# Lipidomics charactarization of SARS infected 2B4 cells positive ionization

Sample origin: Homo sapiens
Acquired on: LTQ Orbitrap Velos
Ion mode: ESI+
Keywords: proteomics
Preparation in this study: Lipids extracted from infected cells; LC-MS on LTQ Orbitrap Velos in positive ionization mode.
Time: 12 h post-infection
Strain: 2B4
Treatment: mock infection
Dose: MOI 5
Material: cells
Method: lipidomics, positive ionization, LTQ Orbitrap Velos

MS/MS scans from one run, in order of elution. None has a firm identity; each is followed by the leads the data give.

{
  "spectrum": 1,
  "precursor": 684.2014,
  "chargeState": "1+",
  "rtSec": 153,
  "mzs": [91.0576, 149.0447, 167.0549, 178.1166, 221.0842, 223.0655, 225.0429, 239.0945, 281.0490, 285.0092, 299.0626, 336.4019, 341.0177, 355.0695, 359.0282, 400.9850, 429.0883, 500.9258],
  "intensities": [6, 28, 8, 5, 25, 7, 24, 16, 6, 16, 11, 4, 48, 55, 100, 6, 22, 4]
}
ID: Likely siloxane background ion. Estimated probability 0.95.

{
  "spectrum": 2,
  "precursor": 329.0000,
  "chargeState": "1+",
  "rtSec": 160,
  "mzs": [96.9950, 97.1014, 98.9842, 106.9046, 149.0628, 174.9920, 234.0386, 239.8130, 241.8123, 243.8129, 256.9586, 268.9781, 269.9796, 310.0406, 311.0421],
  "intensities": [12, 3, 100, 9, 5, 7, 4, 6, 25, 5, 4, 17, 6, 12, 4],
  "ion": ["CH5O3S+", "", "C2H4KO2+", "", "C6H13O2S+", "", "", "", "", "", "", "", "", "", ""]
}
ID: Tentative composition C10H14KN2O4S2+. Estimated probability 0.50.
Possible structures for C10H14N2O4S2 [M+K]+ (probability): 0.41 sultiame, NS(=O)(=O)c1ccc(N2CCCCS2(=O)=O)cc1 | 0.59 something else

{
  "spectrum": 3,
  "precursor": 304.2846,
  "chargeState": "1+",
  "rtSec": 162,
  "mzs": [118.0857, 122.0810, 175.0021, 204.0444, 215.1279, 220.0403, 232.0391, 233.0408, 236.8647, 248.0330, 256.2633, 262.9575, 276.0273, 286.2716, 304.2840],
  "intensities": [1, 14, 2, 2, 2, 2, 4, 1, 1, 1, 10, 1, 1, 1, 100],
  "ion": ["C5H12NO2+", "C4H12NO3+", "", "", "", "", "", "", "", "", "C16H34NO+ loss of CH4O2", "", "", "", "C17H38NO3+ (precursor)"]
}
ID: [M+H]+ of C17H37NO3; a weak lead is N,N-bis(2-hydroxyethyl)tridecan-1-amine oxide, CCCCCCCCCCCCC[N+]([O-])(CCO)CCO or something close to it. Class: Organonitrogen compounds. Estimated probability 0.66.
Possible structures for C17H37NO3 [M+H]+ (probability): 0.66 N,N-bis(2-hydroxyethyl)tridecan-1-amine oxide, CCCCCCCCCCCCC[N+]([O-])(CCO)CCO | 0.03 CC(C)CCCCCCCCCC[N+]([O-])(CCO)CCO (in silico) | 0.31 something else

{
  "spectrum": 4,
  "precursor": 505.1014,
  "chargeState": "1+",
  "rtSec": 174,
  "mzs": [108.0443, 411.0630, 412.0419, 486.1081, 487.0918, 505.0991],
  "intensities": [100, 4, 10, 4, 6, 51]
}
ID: Small ions: 108.0443 C6H6NO+. Formula candidates: C21H21N4O9S+ (score 0.12, explains 84%). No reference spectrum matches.

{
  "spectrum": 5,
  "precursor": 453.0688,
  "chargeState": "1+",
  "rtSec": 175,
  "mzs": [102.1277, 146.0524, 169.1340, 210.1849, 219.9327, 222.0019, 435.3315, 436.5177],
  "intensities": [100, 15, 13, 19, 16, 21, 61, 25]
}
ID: Small ions: 169.1340 C9H17N2O+, 102.1277 C6H16N+. No formula scored well. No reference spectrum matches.

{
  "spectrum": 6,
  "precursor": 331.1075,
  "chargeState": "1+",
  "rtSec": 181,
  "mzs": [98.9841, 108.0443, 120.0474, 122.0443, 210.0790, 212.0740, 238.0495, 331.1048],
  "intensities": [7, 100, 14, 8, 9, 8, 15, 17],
  "ion": ["", "C6H6NO+", "", "", "", "", "C14H8NO3+ loss of C6H7N", "C20H15N2O3+ (precursor)"]
}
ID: Likely formula C20H14N2O3 ([M+H]+, ion C20H15N2O3+). Estimated probability 0.89.

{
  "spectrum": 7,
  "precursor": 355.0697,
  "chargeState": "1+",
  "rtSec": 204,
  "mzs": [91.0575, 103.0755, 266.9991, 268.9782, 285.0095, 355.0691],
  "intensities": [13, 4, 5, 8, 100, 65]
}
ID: Likely siloxane background ion. Estimated probability 0.95.

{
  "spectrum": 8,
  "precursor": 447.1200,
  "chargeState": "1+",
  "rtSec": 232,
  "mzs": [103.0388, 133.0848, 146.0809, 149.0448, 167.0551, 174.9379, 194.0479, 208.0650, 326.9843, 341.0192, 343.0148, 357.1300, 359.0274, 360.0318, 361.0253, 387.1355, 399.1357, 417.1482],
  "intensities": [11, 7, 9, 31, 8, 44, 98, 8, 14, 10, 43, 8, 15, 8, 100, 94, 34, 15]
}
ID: Small ions: 146.0809 C6H12NO3+, 103.0388 C4H7O3+. No formula scored well. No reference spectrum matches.

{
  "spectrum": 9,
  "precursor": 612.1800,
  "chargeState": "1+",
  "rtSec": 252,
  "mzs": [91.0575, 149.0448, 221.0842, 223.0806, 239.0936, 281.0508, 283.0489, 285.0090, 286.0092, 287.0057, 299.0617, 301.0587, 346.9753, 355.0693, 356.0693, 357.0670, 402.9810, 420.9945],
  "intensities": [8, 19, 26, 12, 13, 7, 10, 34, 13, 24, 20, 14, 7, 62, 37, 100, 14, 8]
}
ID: Likely siloxane background ion. This scan alone may not settle the call. Estimated probability 0.89.

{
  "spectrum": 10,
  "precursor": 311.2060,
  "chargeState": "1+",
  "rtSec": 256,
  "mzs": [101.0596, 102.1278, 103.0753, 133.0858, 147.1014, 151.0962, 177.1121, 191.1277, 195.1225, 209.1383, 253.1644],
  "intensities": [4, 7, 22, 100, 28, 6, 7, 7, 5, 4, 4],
  "ion": ["C5H9O2+", "", "C5H11O2+", "C6H13O3+", "C7H15O3+", "C6H15O4+", "C8H17O4+", "C9H19O4+", "C8H19O5+", "", ""]
}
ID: Likely formula C14H30O7 ([M+H]+, ion C14H31O7+). Class: Organooxygen compounds. Estimated probability 0.88.
Possible structures for C14H30O7 [M+H]+ (probability): 0.24 COCCOCCOCCOCCOCCOCCOC | 0.06 OCCCOCCOCCOCCOCCOCCCO | 0.03 CC(O)COC(C)COCCOCCOCCOCCO (in silico) | 0.03 CC(O)COCCOCCOCCOCCOCC(C)O (in silico) | 0.64 something else

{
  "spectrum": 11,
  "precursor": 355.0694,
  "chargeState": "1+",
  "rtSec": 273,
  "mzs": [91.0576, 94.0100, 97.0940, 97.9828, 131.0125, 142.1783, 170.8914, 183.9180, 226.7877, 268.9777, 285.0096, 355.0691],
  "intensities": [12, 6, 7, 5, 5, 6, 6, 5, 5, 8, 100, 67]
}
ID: Likely siloxane background ion. Estimated probability 0.95.

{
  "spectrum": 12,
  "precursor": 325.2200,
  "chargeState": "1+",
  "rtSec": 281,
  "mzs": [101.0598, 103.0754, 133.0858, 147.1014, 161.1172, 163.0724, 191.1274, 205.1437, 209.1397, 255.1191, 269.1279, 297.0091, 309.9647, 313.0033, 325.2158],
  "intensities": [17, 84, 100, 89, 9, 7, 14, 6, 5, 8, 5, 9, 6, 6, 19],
  "ion": ["C5H9O2+", "C5H11O2+", "C6H13O3+", "C7H15O3+", "C8H17O3+", "", "C9H19O4+", "C10H21O4+", "", "", "", "", "", "", ""]
}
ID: Likely formula C15H32O7 ([M+H]+, ion C15H33O7+). Class: Organooxygen compounds. Estimated probability 0.75.
Possible structures for C15H32O7 [M+H]+ (probability): 0.27 CCOCCOCCOCCOCCOCCOCCOC | 0.05 COCCOCCOCCCOCCOCCOCCOC (in silico) | 0.68 something else

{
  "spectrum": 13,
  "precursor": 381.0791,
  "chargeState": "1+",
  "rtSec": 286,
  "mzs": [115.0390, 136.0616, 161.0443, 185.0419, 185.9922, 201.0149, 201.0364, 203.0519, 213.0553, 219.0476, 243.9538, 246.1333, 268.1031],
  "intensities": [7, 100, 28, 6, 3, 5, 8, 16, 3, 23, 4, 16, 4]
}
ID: Small ions: 136.0616 C5H6N5+, 115.0390 C5H7O3+. No formula scored well. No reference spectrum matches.

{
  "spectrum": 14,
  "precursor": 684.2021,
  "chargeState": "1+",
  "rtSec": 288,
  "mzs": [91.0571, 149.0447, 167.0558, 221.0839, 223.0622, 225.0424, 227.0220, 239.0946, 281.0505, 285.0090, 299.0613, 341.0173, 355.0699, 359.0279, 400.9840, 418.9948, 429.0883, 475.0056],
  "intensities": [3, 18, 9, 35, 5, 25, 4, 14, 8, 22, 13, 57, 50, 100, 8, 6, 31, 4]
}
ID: Likely siloxane background ion. Estimated probability 0.95.

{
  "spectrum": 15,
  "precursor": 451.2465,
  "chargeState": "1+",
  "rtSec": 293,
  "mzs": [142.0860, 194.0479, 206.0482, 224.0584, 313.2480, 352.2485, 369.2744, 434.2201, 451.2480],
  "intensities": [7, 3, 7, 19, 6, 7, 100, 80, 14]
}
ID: Precursor loses NH3 to 434.2201. Formula candidates: C20H39N2O7S+ (score 0.55, explains 97%). Assuming C20H39N2O7S+: assigned ions: 434.2201 C20H36NO7S+, 369.2744 C20H37N2O4+, 352.2485 C20H34NO4+, 313.2480 C17H33N2O3+, 224.0584 C7H14NO5S+, 206.0482 C7H12NO4S+, 142.0860 C7H12NO2+. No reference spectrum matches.
